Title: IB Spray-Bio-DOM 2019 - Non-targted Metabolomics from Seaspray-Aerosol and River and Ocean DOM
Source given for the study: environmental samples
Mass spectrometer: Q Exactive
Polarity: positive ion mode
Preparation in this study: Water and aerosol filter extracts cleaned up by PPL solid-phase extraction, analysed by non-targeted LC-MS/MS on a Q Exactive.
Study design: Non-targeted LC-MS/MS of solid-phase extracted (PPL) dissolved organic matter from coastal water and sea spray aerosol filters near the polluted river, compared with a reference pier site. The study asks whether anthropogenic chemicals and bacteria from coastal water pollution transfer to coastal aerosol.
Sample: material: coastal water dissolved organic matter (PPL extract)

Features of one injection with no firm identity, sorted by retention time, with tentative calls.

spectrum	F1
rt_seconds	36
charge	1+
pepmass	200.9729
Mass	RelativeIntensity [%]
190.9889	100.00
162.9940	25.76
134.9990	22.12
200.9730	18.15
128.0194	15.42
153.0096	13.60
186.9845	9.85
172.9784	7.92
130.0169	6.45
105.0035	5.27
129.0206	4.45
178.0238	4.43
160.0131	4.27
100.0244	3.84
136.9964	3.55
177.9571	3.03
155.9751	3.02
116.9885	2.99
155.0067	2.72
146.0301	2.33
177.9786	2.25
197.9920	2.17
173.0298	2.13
Probably not a sample metabolite as such: calcium adduct ion, CaC8H3NO3+. A better scan would help confirm this. (p = 0.91)

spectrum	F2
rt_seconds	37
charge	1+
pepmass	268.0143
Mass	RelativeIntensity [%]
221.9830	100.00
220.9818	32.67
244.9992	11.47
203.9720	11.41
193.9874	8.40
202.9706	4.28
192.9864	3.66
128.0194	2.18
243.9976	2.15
Reads as inorganic or metal-containing ion. (p = 0.80)

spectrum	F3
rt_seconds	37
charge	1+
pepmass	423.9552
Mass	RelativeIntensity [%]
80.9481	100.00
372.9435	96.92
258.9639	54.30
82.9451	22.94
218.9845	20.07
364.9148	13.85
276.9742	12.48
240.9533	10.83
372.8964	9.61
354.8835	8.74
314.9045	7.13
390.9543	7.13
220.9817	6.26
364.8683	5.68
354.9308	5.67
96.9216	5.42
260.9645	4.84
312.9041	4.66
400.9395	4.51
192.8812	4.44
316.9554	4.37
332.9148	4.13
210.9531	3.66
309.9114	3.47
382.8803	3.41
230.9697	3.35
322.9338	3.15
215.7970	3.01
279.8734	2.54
Reads as inorganic or metal-containing ion. (p = 0.80)

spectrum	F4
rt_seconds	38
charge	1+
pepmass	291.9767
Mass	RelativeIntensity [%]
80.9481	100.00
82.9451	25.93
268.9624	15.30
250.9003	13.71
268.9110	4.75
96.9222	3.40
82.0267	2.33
Reads as inorganic or metal-containing ion. (p = 0.80)

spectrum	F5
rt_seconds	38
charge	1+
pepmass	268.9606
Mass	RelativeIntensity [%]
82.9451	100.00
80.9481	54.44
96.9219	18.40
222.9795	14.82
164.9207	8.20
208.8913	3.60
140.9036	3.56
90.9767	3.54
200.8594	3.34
Reads as inorganic or metal-containing ion. (p = 0.80)

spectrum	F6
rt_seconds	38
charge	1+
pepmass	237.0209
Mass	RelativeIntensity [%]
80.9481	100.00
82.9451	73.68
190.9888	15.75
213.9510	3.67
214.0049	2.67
Reads as inorganic or metal-containing ion. (p = 0.80)

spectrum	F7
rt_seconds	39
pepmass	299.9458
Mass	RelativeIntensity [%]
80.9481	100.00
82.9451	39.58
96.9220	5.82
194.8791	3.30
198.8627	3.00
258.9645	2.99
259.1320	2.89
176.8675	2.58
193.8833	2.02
Reads as inorganic or metal-containing ion. (p = 0.65)

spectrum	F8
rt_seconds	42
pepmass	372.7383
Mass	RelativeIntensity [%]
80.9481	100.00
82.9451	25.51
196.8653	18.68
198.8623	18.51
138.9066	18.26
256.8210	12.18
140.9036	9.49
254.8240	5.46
Reads as inorganic or metal-containing ion. (p = 0.80)

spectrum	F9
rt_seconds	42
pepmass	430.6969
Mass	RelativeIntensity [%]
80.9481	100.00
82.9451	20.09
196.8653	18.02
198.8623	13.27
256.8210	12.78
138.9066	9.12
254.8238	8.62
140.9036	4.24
Reads as inorganic or metal-containing ion. (p = 0.80)

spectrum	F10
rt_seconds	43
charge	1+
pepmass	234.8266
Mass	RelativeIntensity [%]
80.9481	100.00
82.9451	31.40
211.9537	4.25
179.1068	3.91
Reads as inorganic or metal-containing ion. (p = 0.80)

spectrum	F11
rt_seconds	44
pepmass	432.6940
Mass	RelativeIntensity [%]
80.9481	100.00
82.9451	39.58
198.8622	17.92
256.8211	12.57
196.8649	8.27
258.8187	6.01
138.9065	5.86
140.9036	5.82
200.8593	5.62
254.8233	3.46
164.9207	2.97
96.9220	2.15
Reads as inorganic or metal-containing ion. (p = 0.80)

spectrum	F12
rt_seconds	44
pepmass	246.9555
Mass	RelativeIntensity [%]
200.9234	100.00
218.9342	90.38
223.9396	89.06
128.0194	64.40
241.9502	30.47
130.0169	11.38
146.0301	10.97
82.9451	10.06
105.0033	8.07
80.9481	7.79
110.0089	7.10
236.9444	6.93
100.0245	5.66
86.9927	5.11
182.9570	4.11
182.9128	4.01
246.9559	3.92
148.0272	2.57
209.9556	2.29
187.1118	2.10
Reads as inorganic or metal-containing ion. (p = 0.80)

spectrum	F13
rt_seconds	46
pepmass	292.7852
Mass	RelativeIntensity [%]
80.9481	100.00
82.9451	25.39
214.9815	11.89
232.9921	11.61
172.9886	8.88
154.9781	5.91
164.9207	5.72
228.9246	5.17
Reads as inorganic or metal-containing ion. (p = 0.80)

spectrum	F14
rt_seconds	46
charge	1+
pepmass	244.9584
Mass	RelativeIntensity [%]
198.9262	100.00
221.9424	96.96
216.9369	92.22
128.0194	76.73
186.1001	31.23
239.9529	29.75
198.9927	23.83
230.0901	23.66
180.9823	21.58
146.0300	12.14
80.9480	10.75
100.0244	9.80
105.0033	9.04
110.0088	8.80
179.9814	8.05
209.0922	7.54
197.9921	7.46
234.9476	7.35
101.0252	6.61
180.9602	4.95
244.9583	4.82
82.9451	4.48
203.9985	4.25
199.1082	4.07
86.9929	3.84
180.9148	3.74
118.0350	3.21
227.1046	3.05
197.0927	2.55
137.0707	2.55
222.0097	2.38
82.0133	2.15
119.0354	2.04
Reads as inorganic or metal-containing ion. (p = 0.80)

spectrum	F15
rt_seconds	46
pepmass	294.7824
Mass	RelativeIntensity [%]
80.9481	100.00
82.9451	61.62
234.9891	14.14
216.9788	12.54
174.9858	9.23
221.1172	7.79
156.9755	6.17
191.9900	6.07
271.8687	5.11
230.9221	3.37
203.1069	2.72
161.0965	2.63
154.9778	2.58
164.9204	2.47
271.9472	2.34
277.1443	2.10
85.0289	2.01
Reads as inorganic or metal-containing ion. (p = 0.80)

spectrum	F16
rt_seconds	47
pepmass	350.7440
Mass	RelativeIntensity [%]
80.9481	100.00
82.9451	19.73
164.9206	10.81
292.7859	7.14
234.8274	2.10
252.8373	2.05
Reads as inorganic or metal-containing ion. (p = 0.80)
